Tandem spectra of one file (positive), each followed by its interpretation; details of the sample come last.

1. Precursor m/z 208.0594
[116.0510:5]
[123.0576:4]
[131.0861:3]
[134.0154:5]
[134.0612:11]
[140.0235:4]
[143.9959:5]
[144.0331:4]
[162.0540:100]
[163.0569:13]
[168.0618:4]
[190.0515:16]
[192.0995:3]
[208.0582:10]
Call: Ion C10H10NO4+, likely [M+H]+ of C10H9NO4; structure open. This scan alone may not settle the call. tR 88 s.
Candidates for C10H9NO4 [M+H]+, with the chance of each: 2-(6-hydroxy-2-oxo-1,3-dihydroindol-3-yl)acetic acid, O=C(O)CC1C(=O)Nc2cc(O)ccc21 (0.15); 2-(5-hydroxy-2-oxo-1,3-dihydroindol-3-yl)acetic acid, O=C(O)CC1C(=O)Nc2ccc(O)cc21 (in silico) (0.06); something else (0.79)
Peak assignments: 162.0540 = C9H8NO2+; 208.0582 = C10H10NO4+ precursor

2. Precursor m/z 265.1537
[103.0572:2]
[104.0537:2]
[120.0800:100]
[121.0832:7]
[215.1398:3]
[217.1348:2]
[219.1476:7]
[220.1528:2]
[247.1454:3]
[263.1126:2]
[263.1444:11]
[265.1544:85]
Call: Ion C14H21N2O3+, likely [M+H]+ of C14H20N2O3; structure open. This scan alone may not settle the call. tR 90 s.
Peak assignments: 120.0800 = C8H10N+; 219.1476 = C13H19N2O+; 265.1544 = C14H21N2O3+ precursor

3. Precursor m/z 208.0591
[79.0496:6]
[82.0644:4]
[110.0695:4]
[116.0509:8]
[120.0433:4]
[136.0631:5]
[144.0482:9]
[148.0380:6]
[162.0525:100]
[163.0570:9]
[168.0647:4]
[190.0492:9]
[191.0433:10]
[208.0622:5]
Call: Composition C10H10NO4+; not identified further. This scan alone may not settle the call. tR 90 s.

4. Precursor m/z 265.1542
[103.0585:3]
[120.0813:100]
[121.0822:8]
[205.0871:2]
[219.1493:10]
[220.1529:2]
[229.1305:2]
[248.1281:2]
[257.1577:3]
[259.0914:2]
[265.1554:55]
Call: Ion C14H21N2O3+, likely [M+H]+ of C14H20N2O3; structure open. This scan alone may not settle the call. tR 93 s.
Candidates for C14H20N2O3 [M+H]+, with the chance of each: Phenylalanylvaline, CC(C)C(NC(=O)C(N)Cc1ccccc1)C(=O)O (0.18); something else (0.82)
Peak assignments: 120.0813 = C8H10N+; 219.1493 = C13H19N2O+; 265.1554 = C14H21N2O3+ precursor

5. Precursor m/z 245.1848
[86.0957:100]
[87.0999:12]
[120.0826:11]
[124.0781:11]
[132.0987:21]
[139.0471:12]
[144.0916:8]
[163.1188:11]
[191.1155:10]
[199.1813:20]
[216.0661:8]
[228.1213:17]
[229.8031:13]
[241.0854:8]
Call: Ion C12H25N2O3+, likely [M+H]+ of C12H24N2O3; structure open. tR 94 s.

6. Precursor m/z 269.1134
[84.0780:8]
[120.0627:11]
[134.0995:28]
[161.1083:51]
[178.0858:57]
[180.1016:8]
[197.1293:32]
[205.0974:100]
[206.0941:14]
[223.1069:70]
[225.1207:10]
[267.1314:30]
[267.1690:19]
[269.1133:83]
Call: Ion C12H17N2O5+, likely [M+H]+ of C12H16N2O5; structure open. This scan alone may not settle the call. tR 100 s.
Peak assignments: 178.0858 = C10H12NO2+; 180.1016 = C10H14NO2+; 205.0974 = C11H13N2O2+; 223.1069 = C11H15N2O3+; 269.1133 = C12H17N2O5+ precursor

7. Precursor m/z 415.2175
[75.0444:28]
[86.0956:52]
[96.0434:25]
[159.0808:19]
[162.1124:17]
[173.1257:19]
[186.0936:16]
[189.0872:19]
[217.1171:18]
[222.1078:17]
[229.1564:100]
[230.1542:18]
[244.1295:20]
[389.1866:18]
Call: Small ions: 162.1124 C7H16NO3+, 86.0956 C5H12N+, 75.0444 C3H7O2+. Possible markers: 86.0956 (leucine or isoleucine immonium). Formula: undetermined. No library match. tR 100 s.

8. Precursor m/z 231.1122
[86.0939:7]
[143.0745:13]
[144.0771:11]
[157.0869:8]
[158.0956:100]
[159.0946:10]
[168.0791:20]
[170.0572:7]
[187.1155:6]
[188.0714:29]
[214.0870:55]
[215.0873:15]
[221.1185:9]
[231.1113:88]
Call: Composition C13H15N2O2+; not identified further. This scan alone may not settle the call. tR 102 s.

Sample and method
Source: Homo sapiens
MS platform: maXis
Run details: clinical group: healthy; extract: methanol-water (1:1); material: feces; method: reverse phase C18, ESI positive, maXis II
Study: twin study
